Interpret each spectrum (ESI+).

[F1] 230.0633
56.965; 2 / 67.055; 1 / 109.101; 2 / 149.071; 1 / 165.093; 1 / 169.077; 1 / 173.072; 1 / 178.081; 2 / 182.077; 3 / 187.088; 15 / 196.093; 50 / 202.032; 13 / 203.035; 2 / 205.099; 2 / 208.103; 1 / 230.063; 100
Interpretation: Ion formula C13H12NOS+; adduct and structure open. This scan alone may not settle the call. Observed at 4.6 min.

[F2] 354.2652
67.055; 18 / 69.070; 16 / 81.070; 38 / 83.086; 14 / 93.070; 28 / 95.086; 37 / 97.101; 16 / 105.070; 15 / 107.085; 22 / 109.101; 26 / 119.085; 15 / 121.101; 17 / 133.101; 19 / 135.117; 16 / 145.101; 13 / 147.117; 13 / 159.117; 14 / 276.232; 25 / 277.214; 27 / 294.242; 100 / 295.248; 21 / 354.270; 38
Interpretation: Likely formula C20H35NO4 ([M+H]+, ion C20H36NO4+). Observed at 4.6 min.
Peak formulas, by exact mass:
- m/z 67.055 C5H7+
- m/z 69.070 C5H9+
- m/z 81.070 C6H9+
- m/z 83.086 C6H11+
- m/z 93.070 C7H9+
- m/z 95.086 C7H11+
- m/z 97.101 C7H13+
- m/z 105.070 C8H9+
- m/z 107.085 C8H11+
- m/z 109.101 C8H13+
- m/z 119.085 C9H11+
- m/z 135.117 C10H15+
- m/z 145.101 C11H13+
- m/z 147.117 C11H15+
- m/z 159.117 C12H15+
- m/z 276.232 C18H30NO+
- m/z 294.242 C18H32NO2+

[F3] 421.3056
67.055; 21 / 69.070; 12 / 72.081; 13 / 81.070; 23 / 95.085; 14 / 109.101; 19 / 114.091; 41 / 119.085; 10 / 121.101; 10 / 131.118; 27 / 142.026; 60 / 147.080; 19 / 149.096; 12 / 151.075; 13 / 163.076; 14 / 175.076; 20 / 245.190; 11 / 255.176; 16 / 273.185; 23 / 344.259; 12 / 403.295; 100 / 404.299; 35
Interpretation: Best ion formula, uncertain: C24H41N2O4+. Observed at 4.6 min.
Peak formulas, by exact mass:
- m/z 67.055 C5H7+
- m/z 69.070 C5H9+
- m/z 72.081 C4H10N+
- m/z 81.070 C6H9+
- m/z 95.085 C7H11+
- m/z 109.101 C8H13+
- m/z 114.091 C6H12NO+
- m/z 119.085 C9H11+
- m/z 131.118 C6H15N2O+
- m/z 142.026 C6H6O4+•
- m/z 147.080 C10H11O+
- m/z 149.096 C10H13O+
- m/z 151.075 C9H11O2+
- m/z 163.076 C10H11O2+
- m/z 175.076 C11H11O2+
- m/z 245.190 C17H25O+
- m/z 273.185 C18H25O2+
- m/z 344.259 C22H34NO2+
- m/z 403.295 C24H39N2O3+

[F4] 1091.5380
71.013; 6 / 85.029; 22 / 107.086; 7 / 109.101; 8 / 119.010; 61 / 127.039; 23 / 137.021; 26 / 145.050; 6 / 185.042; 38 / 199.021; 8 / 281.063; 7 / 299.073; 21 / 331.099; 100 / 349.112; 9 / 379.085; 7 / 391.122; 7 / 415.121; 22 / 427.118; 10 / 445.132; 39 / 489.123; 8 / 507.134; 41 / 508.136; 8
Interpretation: Likely Soyasaponin bg, CC1=C(O)C(=O)CC(OC2CC(C)(C)CC3C4=CCC5C6(C)CCC(OC7OC(C(=O)O)C(O)C(O)C7OC7OC(CO)C(O)C(O)C7OC7OC(C)C(O)C(O)C7O)C(C)(CO)C6CCC5(C)C4(C)CCC23C)O1 or a close isomer (C54H84O21, [M+Na]+). Class: Prenol lipids. Observed at 4.6 min.
Peak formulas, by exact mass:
- m/z 71.013 C3H3O2+
- m/z 85.029 C4H5O2+
- m/z 107.086 C8H11+
- m/z 109.101 C8H13+
- m/z 119.010 C5H4NaO2+
- m/z 127.039 C6H7O3+
- m/z 137.021 C5H6NaO3+
- m/z 145.050 C6H9O4+
- m/z 185.042 C6H10NaO5+
- m/z 199.021 C6H8NaO6+
- m/z 281.063 C11H14NaO7+
- m/z 299.073 C11H16NaO8+
- m/z 331.099 C12H20NaO9+
Possible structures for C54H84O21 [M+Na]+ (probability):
- Soyasaponin bg, CC1=C(O)C(=O)CC(OC2CC(C)(C)CC3C4=CCC5C6(C)CCC(OC7OC(C(=O)O)C(O)C(O)C7OC7OC(CO)C(O)C(O)C7OC7OC(C)C(O)C(O)C7O)C(C)(CO)C6CCC5(C)C4(C)CCC23C)O1, p=0.46
- none of these, p=0.54

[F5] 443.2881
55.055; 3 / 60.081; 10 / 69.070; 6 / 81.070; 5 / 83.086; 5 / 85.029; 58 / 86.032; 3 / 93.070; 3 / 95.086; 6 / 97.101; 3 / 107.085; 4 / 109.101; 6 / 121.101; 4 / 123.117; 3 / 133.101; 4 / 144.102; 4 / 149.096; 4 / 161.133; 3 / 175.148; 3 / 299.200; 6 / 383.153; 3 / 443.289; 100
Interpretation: Small ions: 161.133 C12H17+, 123.117 C9H15+, 109.101 C8H13+, 107.085 C8H11+, 97.101 C7H13+, 95.086 C7H11+, 93.070 C7H9+, 85.029 C4H5O2+, 83.086 C6H11+, 81.070 C6H9+, 69.070 C5H9+, 60.081 C3H10N+, 55.055 C4H7+. Observed at 4.6 min.

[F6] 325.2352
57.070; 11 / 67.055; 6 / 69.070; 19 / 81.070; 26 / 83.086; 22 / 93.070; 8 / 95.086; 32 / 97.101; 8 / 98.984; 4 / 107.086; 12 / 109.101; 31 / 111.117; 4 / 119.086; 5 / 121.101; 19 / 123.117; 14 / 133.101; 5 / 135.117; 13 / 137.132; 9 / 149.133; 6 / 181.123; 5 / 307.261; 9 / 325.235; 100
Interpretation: Best ion formula, uncertain: C17H34NaO4+. Observed at 4.6 min.
Peak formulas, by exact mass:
- m/z 57.070 C4H9+
- m/z 67.055 C5H7+
- m/z 69.070 C5H9+
- m/z 81.070 C6H9+
- m/z 83.086 C6H11+
- m/z 93.070 C7H9+
- m/z 95.086 C7H11+
- m/z 97.101 C7H13+
- m/z 107.086 C8H11+
- m/z 109.101 C8H13+
- m/z 111.117 C8H15+
- m/z 119.086 C9H11+
- m/z 123.117 C9H15+
- m/z 135.117 C10H15+
- m/z 137.132 C10H17+
- m/z 149.133 C11H17+
- m/z 325.235 C17H34NaO4+ precursor

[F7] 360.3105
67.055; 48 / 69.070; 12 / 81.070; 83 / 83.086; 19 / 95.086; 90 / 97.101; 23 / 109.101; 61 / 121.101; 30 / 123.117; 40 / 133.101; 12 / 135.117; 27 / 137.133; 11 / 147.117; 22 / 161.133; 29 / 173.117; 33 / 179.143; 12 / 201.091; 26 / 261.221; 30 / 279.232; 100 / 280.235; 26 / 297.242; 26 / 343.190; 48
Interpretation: Likely formula C20H38O4 ([M+NH4]+, ion C20H42NO4+). Observed at 4.6 min.
Peak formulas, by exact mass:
- m/z 67.055 C5H7+
- m/z 69.070 C5H9+
- m/z 81.070 C6H9+
- m/z 83.086 C6H11+
- m/z 95.086 C7H11+
- m/z 97.101 C7H13+
- m/z 109.101 C8H13+
- m/z 123.117 C9H15+
- m/z 135.117 C10H15+
- m/z 137.133 C10H17+
- m/z 147.117 C11H15+
- m/z 161.133 C12H17+
- m/z 173.117 C9H17O3+
- m/z 179.143 C12H19O+
- m/z 261.221 C18H29O+
- m/z 279.232 C18H31O2+
- m/z 297.242 C18H33O3+

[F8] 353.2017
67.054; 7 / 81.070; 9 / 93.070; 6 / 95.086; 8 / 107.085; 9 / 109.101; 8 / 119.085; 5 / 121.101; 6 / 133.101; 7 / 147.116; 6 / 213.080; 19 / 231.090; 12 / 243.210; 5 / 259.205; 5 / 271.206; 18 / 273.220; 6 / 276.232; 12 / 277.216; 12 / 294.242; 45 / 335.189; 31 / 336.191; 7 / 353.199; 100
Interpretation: Small ions: 119.085 C9H11+, 109.101 C8H13+, 107.085 C8H11+, 95.086 C7H11+, 93.070 C7H9+, 81.070 C6H9+, 67.054 C5H7+. Observed at 4.7 min.

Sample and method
Species: Mus musculus
Acquired on: Q Exactive
Preparation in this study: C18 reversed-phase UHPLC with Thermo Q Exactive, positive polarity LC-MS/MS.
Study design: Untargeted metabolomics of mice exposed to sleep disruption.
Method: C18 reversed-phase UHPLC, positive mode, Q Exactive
Treatment: sleep disruption (group not specified)
Strain: C57BL/6N
Data set: ONR MouseStudy
Tags: Sleep disruption
MassIVE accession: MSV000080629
